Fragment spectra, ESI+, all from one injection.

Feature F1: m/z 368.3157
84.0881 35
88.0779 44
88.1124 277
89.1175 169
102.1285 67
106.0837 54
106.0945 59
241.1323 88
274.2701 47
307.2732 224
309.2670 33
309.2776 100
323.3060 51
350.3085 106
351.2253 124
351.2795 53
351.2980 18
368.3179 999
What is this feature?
Ion formula probably C22H42NO3+. This scan alone may not settle the call. It comes off at 1.9 min.

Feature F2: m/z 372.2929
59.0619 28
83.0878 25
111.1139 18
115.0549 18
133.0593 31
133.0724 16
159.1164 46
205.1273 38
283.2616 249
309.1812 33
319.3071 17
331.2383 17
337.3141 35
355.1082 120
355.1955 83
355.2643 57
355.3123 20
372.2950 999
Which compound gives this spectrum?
Mass differences fit NH3 to 355.2643. By mass alone: 159.1164 C12H15+, 115.0549 C9H7+. It comes off at 1.8 min.

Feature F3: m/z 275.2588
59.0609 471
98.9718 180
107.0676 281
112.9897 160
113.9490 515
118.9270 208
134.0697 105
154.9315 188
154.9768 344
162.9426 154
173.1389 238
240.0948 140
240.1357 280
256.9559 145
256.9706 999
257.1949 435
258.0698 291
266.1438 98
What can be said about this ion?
Ion formula probably C16H35O3+. This scan alone may not settle the call. It comes off at 2.0 min.

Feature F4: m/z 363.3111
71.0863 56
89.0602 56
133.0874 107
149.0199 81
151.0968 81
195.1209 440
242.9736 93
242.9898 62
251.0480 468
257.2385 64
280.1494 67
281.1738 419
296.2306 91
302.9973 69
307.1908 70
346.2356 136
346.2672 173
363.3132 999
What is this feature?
By mass alone: 89.0602 C4H9O2+, 71.0863 C5H11+. It comes off at 1.8 min.

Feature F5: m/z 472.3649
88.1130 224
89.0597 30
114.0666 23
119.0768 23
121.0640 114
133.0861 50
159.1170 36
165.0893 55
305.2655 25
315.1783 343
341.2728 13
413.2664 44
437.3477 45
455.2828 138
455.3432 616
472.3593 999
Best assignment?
Composition C26H50NO6+; not identified further. This scan alone may not settle the call. It comes off at 1.8 min.

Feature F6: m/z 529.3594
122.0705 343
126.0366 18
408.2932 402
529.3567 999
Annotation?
Ion C30H49N4O2S+, likely [M]+ of C30H49N4O2S; structure open. Confidence 0.88. It comes off at 2.0 min.
Candidates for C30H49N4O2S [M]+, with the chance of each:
CCCCCCCCC=CCCCCCCCC(=O)OCCc1sc[n+](Cc2cnc(C)nc2N)c1C (in silico) 0.14
not listed 0.86
Annotated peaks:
529.3567: precursor
408.2932: C24H42NO2S+ (C6H7N3 lost)
126.0366: C6H8NS+
122.0705: C6H8N3+

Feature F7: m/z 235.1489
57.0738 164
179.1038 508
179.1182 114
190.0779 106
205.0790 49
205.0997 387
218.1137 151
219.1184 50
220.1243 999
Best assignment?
Ion formula probably C18H19+. Confidence 0.70. It comes off at 1.9 min.
Annotated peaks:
220.1243: C17H16+•
205.0997: C16H13+ (C2H6 lost)

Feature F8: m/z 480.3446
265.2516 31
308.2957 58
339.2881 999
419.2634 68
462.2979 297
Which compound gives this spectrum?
Ion formula probably C24H51NO6P+. Confidence 0.57. It comes off at 1.8 min.
Annotated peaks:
339.2881: C21H39O3+ (C3H12NO3P lost)
308.2957: C20H38NO+ (C4H13O5P lost)

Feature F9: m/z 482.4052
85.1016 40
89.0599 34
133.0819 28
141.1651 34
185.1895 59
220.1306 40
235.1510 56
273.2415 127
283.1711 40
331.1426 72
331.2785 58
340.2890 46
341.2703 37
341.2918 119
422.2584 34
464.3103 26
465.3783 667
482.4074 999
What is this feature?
Ion C25H56NO7+, likely [M+NH4]+ of C25H52O7; structure open. This scan alone may not settle the call. Confidence 0.71. It comes off at 1.8 min.
Candidates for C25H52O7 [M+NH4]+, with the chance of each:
CCCCCCCCCCCCCOCCOCCOCCOCCOCCOCCO 0.16
CCCCCCCCCCCC(C)OCCOCCOCCOCCOCCOCCO (in silico) 0.07
not listed 0.77
Annotated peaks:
482.4074: precursor
465.3783: C25H53O7+ (NH3 lost)
185.1895: C12H25O+
85.1016: C6H13+

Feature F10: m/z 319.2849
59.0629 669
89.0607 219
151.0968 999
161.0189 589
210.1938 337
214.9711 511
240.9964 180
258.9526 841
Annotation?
Ion formula probably C18H39O4+. It comes off at 1.9 min.

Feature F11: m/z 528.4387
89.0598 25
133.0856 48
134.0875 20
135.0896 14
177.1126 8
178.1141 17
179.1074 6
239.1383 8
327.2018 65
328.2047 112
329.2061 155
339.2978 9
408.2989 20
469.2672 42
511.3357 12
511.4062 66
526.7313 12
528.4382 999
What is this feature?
Ion formula probably C27H60NO8+. What was isolated is the M+2 isotope of that ion. It comes off at 2.0 min.

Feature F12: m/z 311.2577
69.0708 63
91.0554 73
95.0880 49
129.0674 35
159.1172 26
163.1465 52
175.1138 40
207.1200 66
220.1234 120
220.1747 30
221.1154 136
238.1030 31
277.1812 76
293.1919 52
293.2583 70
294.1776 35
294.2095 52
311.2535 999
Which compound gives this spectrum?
By mass alone: 69.0708 C5H9+. It comes off at 1.9 min.

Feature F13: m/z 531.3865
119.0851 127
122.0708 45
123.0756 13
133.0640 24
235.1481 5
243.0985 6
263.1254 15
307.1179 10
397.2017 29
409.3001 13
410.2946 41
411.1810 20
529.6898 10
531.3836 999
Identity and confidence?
Ion C27H56NaO8+, likely [M+Na]+ of C27H56O8; structure open. Likely class: Organooxygen compounds. Another ion of the same compound would help confirm this. Confidence 0.84. It comes off at 2.0 min.
Annotated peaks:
531.3836: precursor
133.0640: C9H9O+
119.0851: C9H11+

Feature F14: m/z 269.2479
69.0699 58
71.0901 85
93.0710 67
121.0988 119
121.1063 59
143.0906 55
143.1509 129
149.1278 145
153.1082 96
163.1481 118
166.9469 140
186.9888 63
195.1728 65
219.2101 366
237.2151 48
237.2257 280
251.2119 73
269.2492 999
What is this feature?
Tentatively the lipid FA 16:1 methyl ester (C17H32O2, [M+H]+). It comes off at 1.8 min.

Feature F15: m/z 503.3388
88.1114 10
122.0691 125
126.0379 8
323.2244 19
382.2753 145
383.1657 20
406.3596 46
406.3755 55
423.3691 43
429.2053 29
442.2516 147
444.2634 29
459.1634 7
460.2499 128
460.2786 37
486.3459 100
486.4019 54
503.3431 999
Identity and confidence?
Ion formula probably C28H47N4O2S+. This scan alone may not settle the call. It comes off at 1.8 min.

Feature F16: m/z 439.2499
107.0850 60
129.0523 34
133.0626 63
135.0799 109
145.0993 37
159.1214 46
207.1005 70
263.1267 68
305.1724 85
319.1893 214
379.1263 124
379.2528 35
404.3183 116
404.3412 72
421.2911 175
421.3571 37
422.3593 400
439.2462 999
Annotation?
By mass alone: 107.0850 C8H11+. It comes off at 1.9 min.

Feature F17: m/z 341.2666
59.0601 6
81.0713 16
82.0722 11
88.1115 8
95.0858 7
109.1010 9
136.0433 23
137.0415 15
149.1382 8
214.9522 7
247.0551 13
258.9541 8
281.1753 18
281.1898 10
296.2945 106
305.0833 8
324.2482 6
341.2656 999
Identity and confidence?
Ion formula probably C18H38NaO4+. Another ion of the same compound would help confirm this. It comes off at 1.9 min.

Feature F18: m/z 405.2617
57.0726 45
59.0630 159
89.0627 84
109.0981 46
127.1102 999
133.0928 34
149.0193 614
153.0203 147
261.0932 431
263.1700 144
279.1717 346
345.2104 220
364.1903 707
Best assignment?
Ion formula probably C24H37O5+. This scan alone may not settle the call. Some main peaks are unassigned, so the spectrum may be mixed. It comes off at 1.8 min.

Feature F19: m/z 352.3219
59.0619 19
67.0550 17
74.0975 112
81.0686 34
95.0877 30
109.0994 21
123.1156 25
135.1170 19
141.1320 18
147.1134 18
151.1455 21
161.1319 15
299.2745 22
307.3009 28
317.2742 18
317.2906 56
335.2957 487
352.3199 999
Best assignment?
Composition C22H42NO2+; not identified further. This scan alone may not settle the call. Confidence 0.98. It comes off at 2.0 min.
Annotated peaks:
352.3199: precursor
335.2957: C22H39O2+ (NH3 lost)
307.3009: C21H39O+ (CH3NO lost)
299.2745: C22H35+ (2 H2O + NH3 lost)

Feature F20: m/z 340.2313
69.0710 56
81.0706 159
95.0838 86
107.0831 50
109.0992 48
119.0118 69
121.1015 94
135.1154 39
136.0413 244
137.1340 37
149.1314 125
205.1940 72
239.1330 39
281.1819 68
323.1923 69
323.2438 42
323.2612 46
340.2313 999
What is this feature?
By mass alone: 121.1015 C9H13+, 81.0706 C6H9+. It comes off at 1.8 min.

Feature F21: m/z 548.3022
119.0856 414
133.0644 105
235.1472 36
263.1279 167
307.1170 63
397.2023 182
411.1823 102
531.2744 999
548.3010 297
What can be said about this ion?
Ion C33H42NO6+, likely [M+NH4]+ of C33H38O6; structure open. Confidence 0.90. It comes off at 2.1 min.
Annotated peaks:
548.3010: precursor
531.2744: C33H39O6+ (NH3 lost)
411.1823: C24H27O6+ (C9H15N lost)
397.2023: C24H29O5+ (C9H13NO lost)
307.1170: C16H19O6+
263.1279: C15H19O4+
133.0644: C9H9O+
119.0856: C9H11+

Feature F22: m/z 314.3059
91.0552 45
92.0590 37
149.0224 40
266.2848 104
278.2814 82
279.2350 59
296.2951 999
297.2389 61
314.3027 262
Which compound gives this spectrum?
Formula candidates: C19H40NO2+ (50% of fragment height). The first would be C19H39NO2 as [M+H]+. Under C19H40NO2+: fragment formulas: 296.2951 C19H38NO+, 266.2848 C18H36N+, 91.0552 C7H7+. Mass differences fit H2O to 296.2951. It comes off at 1.9 min.

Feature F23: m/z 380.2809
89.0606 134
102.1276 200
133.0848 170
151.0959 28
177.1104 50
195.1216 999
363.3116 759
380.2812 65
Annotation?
By mass alone: 102.1276 C6H16N+, 89.0606 C4H9O2+. It comes off at 1.8 min.

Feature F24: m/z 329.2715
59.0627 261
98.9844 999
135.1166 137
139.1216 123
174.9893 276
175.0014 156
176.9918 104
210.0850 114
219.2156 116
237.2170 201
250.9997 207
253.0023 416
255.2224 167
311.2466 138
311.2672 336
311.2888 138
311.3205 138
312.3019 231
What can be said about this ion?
Ion formula probably C19H37O4+. This scan alone may not settle the call. It comes off at 1.9 min.

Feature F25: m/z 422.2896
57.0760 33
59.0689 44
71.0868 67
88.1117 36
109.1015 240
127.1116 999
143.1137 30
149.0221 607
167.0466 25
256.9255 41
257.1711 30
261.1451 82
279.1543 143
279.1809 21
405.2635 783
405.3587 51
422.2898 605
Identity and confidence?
Ion formula probably C24H40NO5+. Another ion of the same compound would help confirm this. Confidence 0.66. It comes off at 1.8 min.
Annotated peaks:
422.2898: precursor
405.2635: C24H37O5+ (NH3 lost)
127.1116: C8H15O+
109.1015: C8H13+

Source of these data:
Source: Homo sapiens
Treatment: oleic acid 200 uM
Time: 24 h
Medium: delipidated serum DMEM
Material: cultured hepatoma cells
Strain: HuH-7 Lok
Method: positive mode QTOF lipidomics
Genotype: non-targeting shRNA control
Project: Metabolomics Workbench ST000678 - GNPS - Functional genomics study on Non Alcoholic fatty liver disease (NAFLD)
